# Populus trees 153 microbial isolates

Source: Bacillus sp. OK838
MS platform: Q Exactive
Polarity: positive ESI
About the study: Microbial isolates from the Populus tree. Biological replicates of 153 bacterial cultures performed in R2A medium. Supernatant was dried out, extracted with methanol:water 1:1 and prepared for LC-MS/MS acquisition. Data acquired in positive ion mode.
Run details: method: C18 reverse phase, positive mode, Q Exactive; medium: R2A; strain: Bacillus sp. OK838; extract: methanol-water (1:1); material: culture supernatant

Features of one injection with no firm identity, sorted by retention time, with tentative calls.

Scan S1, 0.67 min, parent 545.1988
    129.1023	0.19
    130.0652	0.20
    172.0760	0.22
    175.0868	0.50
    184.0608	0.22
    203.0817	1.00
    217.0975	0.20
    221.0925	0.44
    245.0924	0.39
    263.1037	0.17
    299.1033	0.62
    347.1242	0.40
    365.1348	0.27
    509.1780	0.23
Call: Losses from the precursor: 2 H2O to 509.1780, C6H12O6 to 365.1348, C12H20O10 to 221.0925. By mass alone: 130.0652 C9H8N+. Commonly read as 130.0652 (indole methylene), though other structures fit.

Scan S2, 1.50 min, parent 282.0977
    101.0235	0.12 C4H5O3+ from *C(=O)CCC(=O)O
    119.0493	0.05 C8H7O+
    120.0809	0.19 C8H10N+ phenylalanine immonium
    123.0441	0.05 C7H7O2+
    136.0759	1.00 C8H10NO+ tyrosine immonium
    165.0548	0.46 C9H9O3+ from *C(Cc1ccc(O)cc1)C(=O)O
    182.0814	0.28 C9H12NO3+ from *NC(Cc1ccc(O)cc1)C(=O)O
    200.0707	0.07 C12H10NO2+ (loss of CH6O4)
    218.0815	0.61 C12H12NO3+ (loss of CH2O2 + H2O)
    219.0849	0.05
    235.1080	0.05
    236.0920	0.29 C12H14NO4+ (loss of CH2O2)
    246.0766	0.06 C13H12NO4+ (loss of 2 H2O)
    264.0870	0.09 C13H14NO5+ (loss of H2O)
Call: [M+H]+ of C13H15NO6, probably O=C(O)CCC(=O)NC(Cc1ccc(O)cc1)C(=O)O. Confidence 0.74.
Chance of each structure for C13H15NO6 [M+H]+: O=C(O)CCC(=O)NC(Cc1ccc(O)cc1)C(=O)O, p=0.74; not listed, p=0.26

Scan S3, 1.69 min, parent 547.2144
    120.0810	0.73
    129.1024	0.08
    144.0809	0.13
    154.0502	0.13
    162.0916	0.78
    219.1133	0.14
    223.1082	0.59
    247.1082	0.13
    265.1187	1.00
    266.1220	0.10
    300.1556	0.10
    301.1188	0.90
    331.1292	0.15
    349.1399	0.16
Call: Losses from the precursor: C12H20O10 to 223.1082. By mass alone: 154.0502 C7H8NO3+, 144.0809 C10H10N+, 120.0810 C8H10N+. Commonly read as 120.0810 (phenylalanine immonium), though other structures fit.

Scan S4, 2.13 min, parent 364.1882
    120.0809	0.20 C8H10N+
    127.0867	0.07 C6H11N2O+
    129.1023	0.06
    132.1020	0.06 C6H14NO2+
    152.0569	0.08
    153.1023	0.07 C8H13N2O+
    155.0817	0.05 C7H11N2O2+
    166.0864	0.15 C9H12NO2+
    171.1130	0.44 C8H15N2O2+
    199.1079	0.30 C9H15N2O3+
    263.1393	1.00 C14H19N2O3+
    264.1429	0.08
    299.0914	0.05
    364.1868	0.18 precursor
Call: Likely Thr-Pro-Phe, CC(O)C(N)C(=O)N1CCCC1C(=O)NC(Cc1ccccc1)C(=O)O or a close isomer (C18H25N3O5, [M+H]+). Confidence 0.74.
Chance of each structure for C18H25N3O5 [M+H]+: Thr-Pro-Phe, CC(O)C(N)C(=O)N1CCCC1C(=O)NC(Cc1ccccc1)C(=O)O, p=0.74; not listed, p=0.26

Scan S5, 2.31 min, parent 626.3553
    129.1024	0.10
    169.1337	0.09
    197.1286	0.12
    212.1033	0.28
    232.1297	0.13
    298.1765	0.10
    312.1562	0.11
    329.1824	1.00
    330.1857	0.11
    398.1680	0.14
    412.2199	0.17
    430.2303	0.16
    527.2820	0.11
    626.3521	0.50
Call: By mass alone: 169.1337 C9H17N2O+. Formula candidates: C33H48N5O7+, score 0.11.

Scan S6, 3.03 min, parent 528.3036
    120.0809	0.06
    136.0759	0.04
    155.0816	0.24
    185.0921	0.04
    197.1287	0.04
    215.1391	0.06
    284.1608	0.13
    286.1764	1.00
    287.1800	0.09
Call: By mass alone: 155.0816 C7H11N2O2+, 120.0809 C8H10N+.

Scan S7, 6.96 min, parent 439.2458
    111.1169	0.05 C8H15+
    155.0105	0.33 C3H8O5P+
    268.2637	0.12
    285.2427	1.00 C17H33O3+
    286.2462	0.11
    299.2583	0.60 C18H35O3+
    303.1909	0.06
    421.2356	0.08 C20H38O7P+ (loss of H2O)
Call: Tentative composition C20H40O8P+. Confidence 0.76.

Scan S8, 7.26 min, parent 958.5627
    299.2583	1.00 C18H35O3+
    300.2616	0.11
    435.2509	0.22 C21H40O7P+
Call: Tentative composition C42H90NO18P2+. This ion alone may not settle the call. Confidence 0.84.

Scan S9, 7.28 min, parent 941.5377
    155.0105	0.06 C3H8O5P+
    299.2583	1.00 C18H35O3+
    300.2617	0.10
    435.2510	0.15 C21H40O7P+
Call: Tentative composition C42H87O18P2+. This ion alone may not settle the call. Confidence 0.84.
